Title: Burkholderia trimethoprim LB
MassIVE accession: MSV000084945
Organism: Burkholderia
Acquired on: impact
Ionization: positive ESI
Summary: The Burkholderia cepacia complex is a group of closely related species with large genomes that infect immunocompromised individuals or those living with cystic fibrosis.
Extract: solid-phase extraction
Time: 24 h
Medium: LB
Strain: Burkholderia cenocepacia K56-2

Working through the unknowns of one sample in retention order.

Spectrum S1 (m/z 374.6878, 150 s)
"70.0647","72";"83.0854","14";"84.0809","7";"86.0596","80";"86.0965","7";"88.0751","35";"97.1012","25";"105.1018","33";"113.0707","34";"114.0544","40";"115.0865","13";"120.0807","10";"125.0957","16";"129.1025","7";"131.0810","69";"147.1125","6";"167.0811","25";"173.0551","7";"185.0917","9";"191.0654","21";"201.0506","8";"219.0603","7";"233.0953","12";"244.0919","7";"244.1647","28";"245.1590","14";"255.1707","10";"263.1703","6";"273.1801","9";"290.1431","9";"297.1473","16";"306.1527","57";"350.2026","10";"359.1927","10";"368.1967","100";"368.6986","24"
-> By mass alone: 173.0551 C6H9N2O4+, 147.1125 C6H15N2O2+, 131.0810 C5H11N2O2+, 129.1025 C6H13N2O+, 115.0865 C5H11N2O+, 114.0544 C5H8NO2+, 113.0707 C5H9N2O+, 105.1018 C4H13N2O+, 97.1012 C7H13+, 88.0751 C4H10NO+, 86.0965 C5H12N+, 86.0596 C4H8NO+, 84.0809 C5H10N+, 83.0854 C6H11+, 70.0647 C4H8N+.

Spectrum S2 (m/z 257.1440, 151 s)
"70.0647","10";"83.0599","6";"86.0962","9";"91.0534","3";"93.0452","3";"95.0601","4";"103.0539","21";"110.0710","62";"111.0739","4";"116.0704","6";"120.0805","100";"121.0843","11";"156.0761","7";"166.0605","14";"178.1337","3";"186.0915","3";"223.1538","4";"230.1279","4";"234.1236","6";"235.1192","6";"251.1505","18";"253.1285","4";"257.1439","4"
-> By mass alone: 110.0710 C5H8N3+, 86.0962 C5H12N+, 83.0599 C4H7N2+, 70.0647 C4H8N+.

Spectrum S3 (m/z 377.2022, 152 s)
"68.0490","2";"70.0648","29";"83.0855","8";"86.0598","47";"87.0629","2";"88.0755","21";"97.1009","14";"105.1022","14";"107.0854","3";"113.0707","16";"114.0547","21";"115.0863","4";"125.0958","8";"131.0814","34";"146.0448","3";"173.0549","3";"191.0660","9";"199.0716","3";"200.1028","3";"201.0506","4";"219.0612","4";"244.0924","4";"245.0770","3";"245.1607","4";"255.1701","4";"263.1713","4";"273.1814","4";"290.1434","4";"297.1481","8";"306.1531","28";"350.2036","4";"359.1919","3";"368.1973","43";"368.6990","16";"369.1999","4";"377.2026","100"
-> By mass alone: 173.0549 C6H9N2O4+, 131.0814 C5H11N2O2+, 115.0863 C5H11N2O+, 114.0547 C5H8NO2+, 113.0707 C5H9N2O+, 107.0854 C8H11+, 105.1022 C4H13N2O+, 97.1009 C7H13+, 88.0755 C4H10NO+, 86.0598 C4H8NO+, 83.0855 C6H11+, 70.0648 C4H8N+, 68.0490 C4H6N+.

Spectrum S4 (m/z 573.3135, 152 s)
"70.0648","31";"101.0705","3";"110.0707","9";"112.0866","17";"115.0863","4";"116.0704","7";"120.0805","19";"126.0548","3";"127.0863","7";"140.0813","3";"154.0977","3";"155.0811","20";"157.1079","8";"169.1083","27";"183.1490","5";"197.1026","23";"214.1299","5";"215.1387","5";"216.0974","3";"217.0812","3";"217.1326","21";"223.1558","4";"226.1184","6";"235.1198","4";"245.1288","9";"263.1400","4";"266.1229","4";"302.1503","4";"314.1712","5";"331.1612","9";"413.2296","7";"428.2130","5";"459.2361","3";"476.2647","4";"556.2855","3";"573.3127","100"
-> [M+H]+ of C27H40N8O6; a weak lead is NC(N)=NCCCC(N)C(=O)NCC(=O)N1CCCC1C(=O)NC(Cc1ccccc1)C(=O)N1CCCC1C(=O)O or something close to it.
Peak formulas, by exact mass: 573.3127 precursor; 556.2855 C27H38N7O6+; 459.2361 C22H31N6O5+; 428.2130 C16H28N8O6+•; 302.1503 C16H20N3O3+; 263.1400 C14H19N2O3+; 245.1288 C14H17N2O2+; 235.1198 C11H15N4O2+; 226.1184 C10H16N3O3+; 223.1558 C11H19N4O+; 217.1326 C13H17N2O+; 217.0812 C8H13N2O5+; 216.0974 C8H14N3O4+; 215.1387 C10H19N2O3+; 214.1299 C8H16N5O2+; 169.1083 C7H13N4O+; 157.1079 C6H13N4O+; 155.0811 C7H11N2O2+; 154.0977 C7H12N3O+; 140.0813 C6H10N3O+; 127.0863 C6H11N2O+; 126.0548 C6H8NO2+; 116.0704 C5H10NO2+; 115.0863 C5H11N2O+; 112.0866 C5H10N3+; 110.0707 C5H8N3+; 101.0705 C4H9N2O+; 70.0648 C4H8N+

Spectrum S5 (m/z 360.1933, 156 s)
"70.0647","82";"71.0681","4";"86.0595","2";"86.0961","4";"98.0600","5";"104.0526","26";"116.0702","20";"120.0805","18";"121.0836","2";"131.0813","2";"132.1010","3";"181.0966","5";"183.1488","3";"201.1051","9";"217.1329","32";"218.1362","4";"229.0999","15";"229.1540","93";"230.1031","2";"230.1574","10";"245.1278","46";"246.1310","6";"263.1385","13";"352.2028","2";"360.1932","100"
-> C16H30N3O4S+; most likely C16H29N3O4S as [M+H]+. No structure assigned.
Structure candidates for C16H29N3O4S [M+H]+, most likely first: Met-Pro-Ile, CCC(C)C(NC(=O)C1CCCN1C(=O)C(N)CCSC)C(=O)O, p=0.19; Met-Pro-Leu, CSCCC(N)C(=O)N1CCCC1C(=O)NC(CC(C)C)C(=O)O, p=0.08; Met-Ile-Pro, CCC(C)C(NC(=O)C(N)CCSC)C(=O)N1CCCC1C(=O)O, p=0.07; Met-Leu-Pro, CSCCC(N)C(=O)NC(CC(C)C)C(=O)N1CCCC1C(=O)O, p=0.03; other, p=0.63
Peak formulas, by exact mass: 360.1932 precursor; 263.1385 C14H19N2O3+; 245.1278 C14H17N2O2+; 229.0999 C10H17N2O2S+; 217.1329 C13H17N2O+; 201.1051 C9H17N2OS+; 181.0966 C9H13N2O2+; 116.0702 C5H10NO2+; 104.0526 C4H10NS+; 98.0600 C5H8NO+; 86.0961 C5H12N+; 70.0647 C4H8N+

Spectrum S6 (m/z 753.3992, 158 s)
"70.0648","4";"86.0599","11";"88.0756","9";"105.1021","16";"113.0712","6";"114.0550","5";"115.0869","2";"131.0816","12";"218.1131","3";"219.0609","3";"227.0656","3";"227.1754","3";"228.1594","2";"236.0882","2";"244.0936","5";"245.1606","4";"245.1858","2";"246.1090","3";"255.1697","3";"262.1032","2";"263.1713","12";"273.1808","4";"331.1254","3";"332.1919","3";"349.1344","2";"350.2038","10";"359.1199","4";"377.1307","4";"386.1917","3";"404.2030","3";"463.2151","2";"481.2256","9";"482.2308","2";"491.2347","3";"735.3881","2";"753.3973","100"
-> Neutral losses: H2O to 735.3881. By mass alone: 131.0816 C5H11N2O2+, 115.0869 C5H11N2O+, 114.0550 C5H8NO2+, 113.0712 C5H9N2O+, 105.1021 C4H13N2O+, 88.0756 C4H10NO+, 86.0599 C4H8NO+, 70.0648 C4H8N+.

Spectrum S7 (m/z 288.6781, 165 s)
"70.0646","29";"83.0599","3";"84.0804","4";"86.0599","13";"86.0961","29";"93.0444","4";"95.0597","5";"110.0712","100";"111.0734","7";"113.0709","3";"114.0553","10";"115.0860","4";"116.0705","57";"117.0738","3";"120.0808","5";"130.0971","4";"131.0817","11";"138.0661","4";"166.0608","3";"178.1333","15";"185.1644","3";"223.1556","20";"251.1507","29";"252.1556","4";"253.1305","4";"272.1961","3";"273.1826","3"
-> By mass alone: 86.0961 C5H12N+, 86.0599 C4H8NO+, 70.0646 C4H8N+.

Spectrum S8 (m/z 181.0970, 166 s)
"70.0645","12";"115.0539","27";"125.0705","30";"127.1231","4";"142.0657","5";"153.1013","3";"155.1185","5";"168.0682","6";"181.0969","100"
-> The ion is C9H13N2O2+.

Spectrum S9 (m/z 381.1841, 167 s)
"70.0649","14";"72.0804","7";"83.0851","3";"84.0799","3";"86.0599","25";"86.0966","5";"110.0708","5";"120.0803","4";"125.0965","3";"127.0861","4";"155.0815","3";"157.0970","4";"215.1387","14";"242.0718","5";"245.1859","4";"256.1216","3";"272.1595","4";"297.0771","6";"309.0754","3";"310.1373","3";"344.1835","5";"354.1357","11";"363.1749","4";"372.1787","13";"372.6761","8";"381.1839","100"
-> Tentative formulas, best first: C19H29N2O4S+ (score 0.30, explains 68%). Neutral losses: H2O to 363.1749. By mass alone: 125.0965 C8H13O+, 110.0708 C5H8N3+, 86.0966 C5H12N+, 86.0599 C4H8NO+, 84.0799 C5H10N+, 83.0851 C6H11+, 72.0804 C4H10N+, 70.0649 C4H8N+.

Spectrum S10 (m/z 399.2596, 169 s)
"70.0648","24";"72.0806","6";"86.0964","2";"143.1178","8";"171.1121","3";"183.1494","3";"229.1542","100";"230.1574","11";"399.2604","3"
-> [M+H]+ of C19H34N4O5; a weak lead is CCC(C)C(NC(=O)C1CCCN1C(=O)C(NC(=O)C(C)N)C(C)C)C(=O)O or something close to it.
Structure candidates for C19H34N4O5 [M+H]+, most likely first: CCC(C)C(NC(=O)C1CCCN1C(=O)C(NC(=O)C(C)N)C(C)C)C(=O)O, p=0.36; CC(C)CC(NC(=O)C1CCCN1C(=O)C(NC(=O)C(C)N)C(C)C)C(=O)O (in silico), p=0.03; other, p=0.61
Peak formulas, by exact mass: 399.2604 precursor; 143.1178 C7H15N2O+; 72.0806 C4H10N+; 70.0648 C4H8N+

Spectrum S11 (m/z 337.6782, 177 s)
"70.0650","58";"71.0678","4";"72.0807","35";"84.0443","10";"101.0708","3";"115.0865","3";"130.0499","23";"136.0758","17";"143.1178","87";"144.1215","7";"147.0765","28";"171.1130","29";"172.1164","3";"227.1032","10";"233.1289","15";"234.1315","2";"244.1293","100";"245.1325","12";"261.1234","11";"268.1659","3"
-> By mass alone: 136.0758 C8H10NO+, 130.0499 C5H8NO3+, 84.0443 C4H6NO+, 72.0807 C4H10N+, 70.0650 C4H8N+.

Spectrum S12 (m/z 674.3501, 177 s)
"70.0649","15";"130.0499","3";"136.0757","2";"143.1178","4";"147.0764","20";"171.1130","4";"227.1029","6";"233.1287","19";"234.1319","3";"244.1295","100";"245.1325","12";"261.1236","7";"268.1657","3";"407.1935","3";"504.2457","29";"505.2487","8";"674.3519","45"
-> [M+H]+ of C32H47N7O9; a weak lead is CC(N)C(=O)NC(C(=O)N1CCCC1C(=O)NC(Cc1ccc(O)cc1)C(=O)N1CCCC1C(=O)NC(CCC(N)=O)C(=O)O)C(C)C or something close to it.
Structure candidates for C32H47N7O9 [M+H]+, most likely first: CC(N)C(=O)NC(C(=O)N1CCCC1C(=O)NC(Cc1ccc(O)cc1)C(=O)N1CCCC1C(=O)NC(CCC(N)=O)C(=O)O)C(C)C, p=0.51; other, p=0.49
Peak formulas, by exact mass: 674.3519 precursor; 504.2457 C24H34N5O7+; 261.1236 C14H17N2O3+; 233.1287 C13H17N2O2+; 147.0764 C5H11N2O3+; 70.0649 C4H8N+

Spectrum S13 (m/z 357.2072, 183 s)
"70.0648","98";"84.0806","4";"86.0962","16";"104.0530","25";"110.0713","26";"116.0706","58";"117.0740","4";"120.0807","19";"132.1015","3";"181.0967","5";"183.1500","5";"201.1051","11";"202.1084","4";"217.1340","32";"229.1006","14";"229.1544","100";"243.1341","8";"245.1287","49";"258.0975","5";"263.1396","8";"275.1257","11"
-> By mass alone: 116.0706 C5H10NO2+, 86.0962 C5H12N+, 70.0648 C4H8N+.

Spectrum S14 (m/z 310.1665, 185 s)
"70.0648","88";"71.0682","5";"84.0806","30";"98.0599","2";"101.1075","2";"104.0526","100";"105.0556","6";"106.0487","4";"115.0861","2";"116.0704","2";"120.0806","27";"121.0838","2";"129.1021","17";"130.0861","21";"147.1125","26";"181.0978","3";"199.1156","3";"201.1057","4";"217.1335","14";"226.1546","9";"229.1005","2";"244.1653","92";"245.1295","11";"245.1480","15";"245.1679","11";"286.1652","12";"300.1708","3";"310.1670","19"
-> The ion is C16H24NO5+. Possibly formed in the source.

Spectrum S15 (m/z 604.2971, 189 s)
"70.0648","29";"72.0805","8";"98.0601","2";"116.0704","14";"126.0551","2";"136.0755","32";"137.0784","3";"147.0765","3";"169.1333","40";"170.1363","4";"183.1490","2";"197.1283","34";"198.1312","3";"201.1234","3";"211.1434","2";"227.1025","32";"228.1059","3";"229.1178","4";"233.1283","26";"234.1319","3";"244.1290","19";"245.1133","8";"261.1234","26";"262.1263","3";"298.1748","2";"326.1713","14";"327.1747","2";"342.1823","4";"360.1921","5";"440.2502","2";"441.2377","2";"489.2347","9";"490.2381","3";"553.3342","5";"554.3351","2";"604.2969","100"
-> [M+H]+ of C29H41N5O9; probably beta-casochemotide-1, CC(C)C(NC(=O)C1CCCN1C(=O)C(N)Cc1ccc(O)cc1)C(=O)NC(CCC(=O)O)C(=O)N1CCCC1C(=O)O or a near isomer. This scan alone may not settle the call.
Structure candidates for C29H41N5O9 [M+H]+, most likely first: beta-casochemotide-1, CC(C)C(NC(=O)C1CCCN1C(=O)C(N)Cc1ccc(O)cc1)C(=O)NC(CCC(=O)O)C(=O)N1CCCC1C(=O)O, p=0.71; other, p=0.29
Peak formulas, by exact mass: 604.2969 precursor; 489.2347 C24H33N4O7+; 441.2377 C25H33N2O5+; 440.2502 C20H34N5O6+; 360.1921 C19H26N3O4+; 342.1823 C19H24N3O3+; 326.1713 C15H24N3O5+; 298.1748 C14H24N3O4+; 261.1234 C14H17N2O3+; 245.1133 C10H17N2O5+; 244.1290 C10H18N3O4+; 233.1283 C13H17N2O2+; 229.1178 C10H17N2O4+; 227.1025 C10H15N2O4+; 211.1434 C11H19N2O2+; 201.1234 C9H17N2O3+; 197.1283 C10H17N2O2+; 169.1333 C9H17N2O+; 147.0765 C5H11N2O3+; 136.0755 C8H10NO+; 126.0551 C6H8NO2+; 116.0704 C5H10NO2+; 98.0601 C5H8NO+; 72.0805 C4H10N+; 70.0648 C4H8N+
